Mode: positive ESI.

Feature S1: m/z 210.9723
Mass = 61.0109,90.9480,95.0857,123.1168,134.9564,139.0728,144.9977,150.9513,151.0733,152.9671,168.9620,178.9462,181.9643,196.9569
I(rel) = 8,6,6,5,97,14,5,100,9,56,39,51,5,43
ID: Likely inorganic or metal-containing ion. Estimated probability 0.80. tR 2.8 min.

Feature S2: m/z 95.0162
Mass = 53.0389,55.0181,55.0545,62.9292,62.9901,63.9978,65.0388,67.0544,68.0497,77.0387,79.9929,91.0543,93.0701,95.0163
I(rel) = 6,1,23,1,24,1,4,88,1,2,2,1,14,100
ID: Likely formula C2H6O2S ([M+H]+, ion C2H7O2S+). tR 4.3 min.

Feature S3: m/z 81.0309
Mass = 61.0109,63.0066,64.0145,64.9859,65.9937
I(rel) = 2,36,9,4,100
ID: Best ion formula, uncertain: C3H6NaO+. Another ion of the same compound would help confirm this. tR 3.3 min.

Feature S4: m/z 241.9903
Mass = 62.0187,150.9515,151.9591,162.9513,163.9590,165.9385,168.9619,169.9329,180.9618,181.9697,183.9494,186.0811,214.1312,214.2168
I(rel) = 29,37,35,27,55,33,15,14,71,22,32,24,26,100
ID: Likely inorganic or metal-containing ion. Estimated probability 0.80. tR 4.3 min.

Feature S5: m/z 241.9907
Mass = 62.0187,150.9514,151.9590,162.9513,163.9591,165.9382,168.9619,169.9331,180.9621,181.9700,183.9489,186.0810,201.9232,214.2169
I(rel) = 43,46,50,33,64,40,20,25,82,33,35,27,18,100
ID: Likely inorganic or metal-containing ion. Estimated probability 0.80. tR 6.1 min.

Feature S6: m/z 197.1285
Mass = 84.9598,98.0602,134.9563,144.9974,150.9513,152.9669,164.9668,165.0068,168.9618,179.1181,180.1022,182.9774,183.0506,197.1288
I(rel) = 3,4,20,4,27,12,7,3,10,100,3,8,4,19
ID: Likely formula C10H16N2O2 ([M+H]+, ion C10H17N2O2+). Estimated probability 0.79. tR 9.9 min.
Peaks:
m/z 98.0602 C5H8NO+ (loss of C5H9NO)
m/z 179.1181 C10H15N2O+ (loss of H2O)
m/z 197.1288 precursor

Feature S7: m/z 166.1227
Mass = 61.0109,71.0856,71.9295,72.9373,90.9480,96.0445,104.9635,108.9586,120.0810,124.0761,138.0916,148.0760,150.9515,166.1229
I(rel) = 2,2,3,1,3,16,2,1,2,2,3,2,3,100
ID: Best ion formula, uncertain: C10H16NO+. Another ion of the same compound would help confirm this. Estimated probability 0.88. tR 10.2 min.
Peaks:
m/z 71.0856 C5H11+ (loss of C5H5NO)
m/z 96.0445 C5H6NO+ (loss of C5H10)
m/z 120.0810 C8H10N+ (loss of C2H6O)
m/z 124.0761 C7H10NO+ (loss of C3H6)
m/z 138.0916 C8H12NO+ (loss of C2H4)
m/z 166.1229 precursor

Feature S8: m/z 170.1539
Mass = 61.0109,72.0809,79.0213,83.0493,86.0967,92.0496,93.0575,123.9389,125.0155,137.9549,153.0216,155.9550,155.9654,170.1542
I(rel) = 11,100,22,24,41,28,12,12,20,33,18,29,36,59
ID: Ion formula C10H20NO+; adduct and structure open. tR 10.1 min.

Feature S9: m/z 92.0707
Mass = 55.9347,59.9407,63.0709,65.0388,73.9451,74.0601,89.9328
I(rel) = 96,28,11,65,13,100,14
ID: Likely formula C3H9NO2 ([M+H]+, ion C3H10NO2+). tR 5.5 min.

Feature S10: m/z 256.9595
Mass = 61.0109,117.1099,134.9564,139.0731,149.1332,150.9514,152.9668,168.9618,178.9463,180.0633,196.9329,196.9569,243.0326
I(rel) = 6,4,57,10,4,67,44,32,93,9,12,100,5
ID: Likely inorganic or metal-containing ion. Estimated probability 0.80. tR 3.0 min.

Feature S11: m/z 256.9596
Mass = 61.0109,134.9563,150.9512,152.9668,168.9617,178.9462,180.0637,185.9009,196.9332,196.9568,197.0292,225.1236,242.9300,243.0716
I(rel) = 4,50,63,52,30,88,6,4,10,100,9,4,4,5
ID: Likely inorganic or metal-containing ion. Estimated probability 0.80. tR 4.0 min.

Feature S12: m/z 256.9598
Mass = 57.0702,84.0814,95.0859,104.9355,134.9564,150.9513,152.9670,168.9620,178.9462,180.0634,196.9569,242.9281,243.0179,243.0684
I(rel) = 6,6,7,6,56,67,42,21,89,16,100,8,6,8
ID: Likely inorganic or metal-containing ion. Estimated probability 0.80. tR 7.6 min.

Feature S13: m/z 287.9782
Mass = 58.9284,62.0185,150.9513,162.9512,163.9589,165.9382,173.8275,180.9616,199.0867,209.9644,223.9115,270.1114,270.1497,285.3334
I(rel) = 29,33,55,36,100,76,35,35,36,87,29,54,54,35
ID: Likely inorganic or metal-containing ion. Estimated probability 0.65. tR 10.2 min.

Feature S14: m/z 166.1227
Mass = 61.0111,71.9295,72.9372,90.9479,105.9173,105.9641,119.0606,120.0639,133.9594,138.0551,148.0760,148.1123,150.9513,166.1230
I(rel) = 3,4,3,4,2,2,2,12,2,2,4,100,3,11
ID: Best ion formula, uncertain: C10H16NO+. Another ion of the same compound would help confirm this. Estimated probability 0.81. tR 9.4 min.
Peaks:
m/z 148.1123 C10H14N+ (loss of H2O)
m/z 166.1230 precursor

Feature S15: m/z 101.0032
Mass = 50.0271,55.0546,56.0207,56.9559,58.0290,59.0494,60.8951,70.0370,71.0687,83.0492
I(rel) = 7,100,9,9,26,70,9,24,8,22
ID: Ion formula C2H6NaOS+; adduct and structure open. Another ion of the same compound would help confirm this. tR 6.6 min.

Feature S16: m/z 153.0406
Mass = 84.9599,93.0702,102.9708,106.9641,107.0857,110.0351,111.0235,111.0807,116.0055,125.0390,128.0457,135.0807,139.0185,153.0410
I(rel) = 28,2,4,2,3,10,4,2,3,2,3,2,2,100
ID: Best ion formula, uncertain: C5H5N4O2+. This spectrum alone may not be enough to confirm it. tR 2.9 min.

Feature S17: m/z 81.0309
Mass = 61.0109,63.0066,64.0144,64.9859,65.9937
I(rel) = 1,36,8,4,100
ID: Best ion formula, uncertain: C3H6NaO+. Another ion of the same compound would help confirm this. tR 8.4 min.

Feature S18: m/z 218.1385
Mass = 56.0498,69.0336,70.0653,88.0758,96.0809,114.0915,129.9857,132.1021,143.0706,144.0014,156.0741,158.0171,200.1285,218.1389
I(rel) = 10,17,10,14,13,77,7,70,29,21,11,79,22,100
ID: Ion formula C10H20NO4+; adduct and structure open. Estimated probability 0.99. tR 7.0 min.
Peaks:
m/z 56.0498 C3H6N+ (loss of C7H14O4)
m/z 69.0336 C4H5O+ (loss of C6H15NO3)
m/z 70.0653 C4H8N+ (loss of C6H12O4)
m/z 88.0758 C4H10NO+ (loss of C6H10O3)
m/z 96.0809 C6H10N+ (loss of C4H10O4)
m/z 114.0915 C6H12NO+ (loss of C4H8O3)
m/z 132.1021 C6H14NO2+ (loss of C4H6O2)
m/z 143.0706 C7H11O3+ (loss of C3H9NO)
m/z 200.1285 C10H18NO3+ (loss of H2O)
m/z 218.1389 precursor

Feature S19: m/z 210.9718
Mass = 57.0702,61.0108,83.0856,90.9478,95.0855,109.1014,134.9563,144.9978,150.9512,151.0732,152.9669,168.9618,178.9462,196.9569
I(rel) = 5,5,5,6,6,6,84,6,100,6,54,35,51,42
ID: Likely inorganic or metal-containing ion. Estimated probability 0.80. tR 6.3 min.

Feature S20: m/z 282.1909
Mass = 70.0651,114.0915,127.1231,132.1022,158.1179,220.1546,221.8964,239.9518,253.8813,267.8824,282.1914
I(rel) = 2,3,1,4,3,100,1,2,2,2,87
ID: Tentatively 2-[2-[bis[2-(2-hydroxyethoxy)ethyl]amino]ethoxy]ethanol, OCCOCCN(CCOCCO)CCOCCO (C12H27NO6, [M+H]+). Estimated probability 0.60. tR 2.5 min.
Peaks:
m/z 132.1022 C6H14NO2+ (loss of C6H14O4)
m/z 220.1546 C10H22NO4+ (loss of C2H6O2)
m/z 282.1914 precursor
Candidates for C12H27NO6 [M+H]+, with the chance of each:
2-[2-[bis[2-(2-hydroxyethoxy)ethyl]amino]ethoxy]ethanol, OCCOCCN(CCOCCO)CCOCCO: 60%
1-[1-[bis[1-(1-hydroxyethoxy)ethyl]amino]ethoxy]ethanol, CC(O)OC(C)N(C(C)OC(C)O)C(C)OC(C)O: 6%
not listed: 34%

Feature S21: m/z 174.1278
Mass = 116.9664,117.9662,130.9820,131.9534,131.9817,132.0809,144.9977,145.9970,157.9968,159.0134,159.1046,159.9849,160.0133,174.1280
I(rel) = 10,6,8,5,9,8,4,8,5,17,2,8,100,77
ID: Best ion formula, uncertain: C12H16N+. Another ion of the same compound would help confirm this. Much of the strong signal is not assigned to this ion. tR 9.9 min.

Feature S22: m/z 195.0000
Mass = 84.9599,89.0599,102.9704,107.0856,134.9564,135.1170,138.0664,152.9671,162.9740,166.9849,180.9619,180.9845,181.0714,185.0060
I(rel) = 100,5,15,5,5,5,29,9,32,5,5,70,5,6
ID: Likely inorganic or metal-containing ion. Estimated probability 0.80. tR 3.9 min.

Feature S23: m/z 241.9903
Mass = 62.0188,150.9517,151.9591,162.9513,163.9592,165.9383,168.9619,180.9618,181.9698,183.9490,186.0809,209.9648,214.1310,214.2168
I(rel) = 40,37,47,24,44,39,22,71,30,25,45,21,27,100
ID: Likely inorganic or metal-containing ion. Estimated probability 0.80. tR 2.4 min.

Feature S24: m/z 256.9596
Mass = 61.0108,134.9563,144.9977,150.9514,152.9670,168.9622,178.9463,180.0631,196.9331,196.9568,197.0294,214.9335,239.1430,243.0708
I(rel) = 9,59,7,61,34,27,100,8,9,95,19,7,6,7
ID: Likely inorganic or metal-containing ion. Estimated probability 0.80. tR 4.5 min.

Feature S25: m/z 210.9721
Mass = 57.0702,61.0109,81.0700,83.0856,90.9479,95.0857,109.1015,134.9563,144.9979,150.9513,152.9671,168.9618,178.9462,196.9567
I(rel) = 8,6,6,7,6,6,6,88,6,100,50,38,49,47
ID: Likely inorganic or metal-containing ion. Estimated probability 0.80. tR 6.8 min.

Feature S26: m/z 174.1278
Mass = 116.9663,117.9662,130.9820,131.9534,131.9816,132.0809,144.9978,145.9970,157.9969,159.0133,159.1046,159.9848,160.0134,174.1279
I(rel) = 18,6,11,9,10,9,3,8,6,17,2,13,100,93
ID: Best ion formula, uncertain: C12H16N+. This spectrum alone may not be enough to confirm it. Much of the strong signal is not assigned to this ion. tR 7.2 min.

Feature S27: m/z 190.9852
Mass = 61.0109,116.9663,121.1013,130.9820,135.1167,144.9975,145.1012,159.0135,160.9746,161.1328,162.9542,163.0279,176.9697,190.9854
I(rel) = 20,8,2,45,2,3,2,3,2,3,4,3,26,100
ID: Likely inorganic or metal-containing ion. Estimated probability 0.80. tR 1.5 min.

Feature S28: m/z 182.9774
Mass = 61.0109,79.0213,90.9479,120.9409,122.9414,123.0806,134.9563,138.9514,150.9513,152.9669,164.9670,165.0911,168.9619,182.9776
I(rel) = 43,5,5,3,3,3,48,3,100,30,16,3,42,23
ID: Likely inorganic or metal-containing ion. Estimated probability 0.80. tR 1.0 min.

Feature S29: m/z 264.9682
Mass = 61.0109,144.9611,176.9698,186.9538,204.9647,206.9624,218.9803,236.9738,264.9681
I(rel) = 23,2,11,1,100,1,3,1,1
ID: Likely inorganic or metal-containing ion. Estimated probability 0.80. tR 3.4 min.

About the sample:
Acquired on: Q Exactive HF
Method: LC-HRMS Q Exactive HF, positive mode
Extract: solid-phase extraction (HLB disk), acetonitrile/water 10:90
Material: river surface water
Setting: river, Luxembourg monitoring
Title: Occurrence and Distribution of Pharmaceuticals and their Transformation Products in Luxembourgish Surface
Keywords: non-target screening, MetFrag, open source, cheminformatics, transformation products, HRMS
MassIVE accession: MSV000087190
